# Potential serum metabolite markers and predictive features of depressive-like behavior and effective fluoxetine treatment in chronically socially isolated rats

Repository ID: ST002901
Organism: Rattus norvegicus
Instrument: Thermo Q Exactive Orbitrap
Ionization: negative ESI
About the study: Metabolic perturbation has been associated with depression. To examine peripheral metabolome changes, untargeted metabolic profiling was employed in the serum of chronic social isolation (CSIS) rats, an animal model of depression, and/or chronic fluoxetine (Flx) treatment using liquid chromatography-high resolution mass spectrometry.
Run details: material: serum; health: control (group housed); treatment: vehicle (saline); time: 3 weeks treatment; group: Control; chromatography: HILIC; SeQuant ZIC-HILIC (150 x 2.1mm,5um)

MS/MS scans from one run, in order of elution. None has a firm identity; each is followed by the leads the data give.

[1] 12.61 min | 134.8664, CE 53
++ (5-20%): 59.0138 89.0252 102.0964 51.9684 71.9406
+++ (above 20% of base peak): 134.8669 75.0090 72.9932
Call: No confident formula. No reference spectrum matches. The spectrum may be mixed.

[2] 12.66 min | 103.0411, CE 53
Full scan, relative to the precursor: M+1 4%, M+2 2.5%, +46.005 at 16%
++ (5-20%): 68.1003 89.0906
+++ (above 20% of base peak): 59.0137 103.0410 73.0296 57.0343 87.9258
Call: No confident formula. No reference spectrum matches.

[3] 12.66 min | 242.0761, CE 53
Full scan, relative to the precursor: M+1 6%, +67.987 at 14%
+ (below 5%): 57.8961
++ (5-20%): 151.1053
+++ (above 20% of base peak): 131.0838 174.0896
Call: Tentative composition C7H13N3NaO5-. Another ion of the same compound would help confirm this.
Peak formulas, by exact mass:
  131.0838 = C5H11N2O2-
  174.0896 = C6H12N3O3- (CHNaO2 lost)

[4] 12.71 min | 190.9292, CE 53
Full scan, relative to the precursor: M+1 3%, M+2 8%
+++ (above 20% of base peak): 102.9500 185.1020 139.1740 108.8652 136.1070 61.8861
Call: Reads as inorganic or metal-containing ion. A better scan would help confirm this.

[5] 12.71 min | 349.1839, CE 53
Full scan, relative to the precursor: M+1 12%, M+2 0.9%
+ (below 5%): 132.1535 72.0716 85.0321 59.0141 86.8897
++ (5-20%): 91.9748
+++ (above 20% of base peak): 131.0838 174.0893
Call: Tentative composition C12H25N6O6-. Class: Carboxylic acids and derivatives.
Peak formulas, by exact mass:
  131.0838 = C5H11N2O2-
  174.0893 = C6H12N3O3-

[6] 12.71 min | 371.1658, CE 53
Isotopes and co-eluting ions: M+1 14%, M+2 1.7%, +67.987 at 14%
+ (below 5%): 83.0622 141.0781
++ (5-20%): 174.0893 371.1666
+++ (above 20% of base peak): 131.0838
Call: Tentative composition C12H24N6NaO6-. Another ion of the same compound would help confirm this.
Peak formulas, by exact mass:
  174.0893 = C6H12N3O3-
  371.1666 = C12H24N6NaO6- precursor

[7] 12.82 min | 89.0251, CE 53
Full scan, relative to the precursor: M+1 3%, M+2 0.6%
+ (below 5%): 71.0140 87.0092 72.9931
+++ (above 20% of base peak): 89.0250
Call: Ion C3H5O3-, likely [M-H]- of C3H6O3; structure open.
Peak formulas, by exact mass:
  71.0140 = C3H3O2- (H2O lost)
  72.9931 = C2HO3- (CH4 lost)
  89.0250 = C3H5O3- precursor
Chance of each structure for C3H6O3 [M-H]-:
  Lactic acid, CC(O)C(=O)O 0.17
  1,1-dihydroxypropan-2-one, CC(=O)C(O)O 0.08
  Dihydroxyacetone, O=C(CO)CO 0.06
  prop-2-ene-1,1,2-triol, C=C(O)C(O)O 0.05
  3,3-dihydroxypropanal, O=CCC(O)O 0.04
  something else 0.60

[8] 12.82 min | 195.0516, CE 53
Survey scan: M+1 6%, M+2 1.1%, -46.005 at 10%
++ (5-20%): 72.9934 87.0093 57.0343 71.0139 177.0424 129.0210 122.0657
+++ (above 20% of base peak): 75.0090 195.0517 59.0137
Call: The ion is C6H11O7-.
Peak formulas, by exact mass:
  57.0343 = C3H5O-
  59.0137 = C2H3O2-
  71.0139 = C3H3O2-
  72.9934 = C2HO3-
  75.0090 = C2H3O3-
  87.0093 = C3H3O3-
  195.0517 = C6H11O7- precursor

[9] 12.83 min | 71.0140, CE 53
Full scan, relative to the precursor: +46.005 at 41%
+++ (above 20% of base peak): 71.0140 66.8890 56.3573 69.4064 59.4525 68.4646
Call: Tentative composition C3H3O2-. Another ion of the same compound would help confirm this. Some main peaks are unassigned, so the spectrum may be mixed.

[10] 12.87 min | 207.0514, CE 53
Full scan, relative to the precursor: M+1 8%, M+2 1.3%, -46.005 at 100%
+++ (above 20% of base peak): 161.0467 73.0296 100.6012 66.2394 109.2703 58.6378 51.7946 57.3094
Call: The ion is C7H11O7-. Some main peaks are unassigned, so the spectrum may be mixed.

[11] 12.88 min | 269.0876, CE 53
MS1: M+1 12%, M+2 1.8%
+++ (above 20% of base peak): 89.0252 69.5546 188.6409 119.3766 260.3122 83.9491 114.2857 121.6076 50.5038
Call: Tentative composition C9H17O9-. Some main peaks are unassigned, so the spectrum may be mixed.

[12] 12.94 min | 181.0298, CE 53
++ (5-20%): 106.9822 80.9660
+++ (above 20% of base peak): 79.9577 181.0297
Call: Tentatively NC(=O)CNCCS(=O)(=O)O or a related isomer (C4H10N2O4S, [M-H]-).
Peak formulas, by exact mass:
  80.9660 = HO3S-
  181.0297 = C4H9N2O4S- precursor
Chance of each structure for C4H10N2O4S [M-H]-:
  NC(=O)CNCCS(=O)(=O)O 0.41
  2-[(2-aminoacetyl)amino]ethanesulfonic acid, NCC(=O)NCCS(=O)(=O)O 0.04
  something else 0.55

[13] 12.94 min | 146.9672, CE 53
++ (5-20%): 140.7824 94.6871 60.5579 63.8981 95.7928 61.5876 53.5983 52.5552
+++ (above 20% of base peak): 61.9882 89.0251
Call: Reads as inorganic or metal-containing ion. A better scan would help confirm this. The spectrum may be mixed.

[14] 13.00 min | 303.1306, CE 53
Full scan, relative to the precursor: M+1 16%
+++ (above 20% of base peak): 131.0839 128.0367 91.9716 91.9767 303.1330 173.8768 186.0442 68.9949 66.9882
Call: Tentative composition C11H19N4O6-. A better scan would help confirm this.
Peak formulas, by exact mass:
  128.0367 = C5H6NO3-
  131.0839 = C5H11N2O2-
  186.0442 = C10H6N2O2-•
  303.1330 = C11H19N4O6- precursor
Chance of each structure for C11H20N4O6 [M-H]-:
  gamma-glutamylcitrulline, NC(=O)NCCCC(NC(=O)CCC(N)C(=O)O)C(=O)O 0.27
  nopaline, N=C(NCCCC(N)C(=O)O)NC(CCC(=O)O)C(=O)O 0.03
  something else 0.70

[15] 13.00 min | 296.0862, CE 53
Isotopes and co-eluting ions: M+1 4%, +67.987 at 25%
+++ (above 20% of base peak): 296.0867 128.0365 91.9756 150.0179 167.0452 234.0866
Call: Tentative composition C10H15N3NaO6-. Class: Carboxylic acids and derivatives. Another ion of the same compound would help confirm this.
Peak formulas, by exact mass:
  128.0365 = C5H6NO3-
  150.0179 = C5H5NNaO3-
  167.0452 = C5H8N2NaO3-
  234.0866 = C9H13N3NaO3- (CH2O3 lost)
  296.0867 = C10H15N3NaO6- precursor
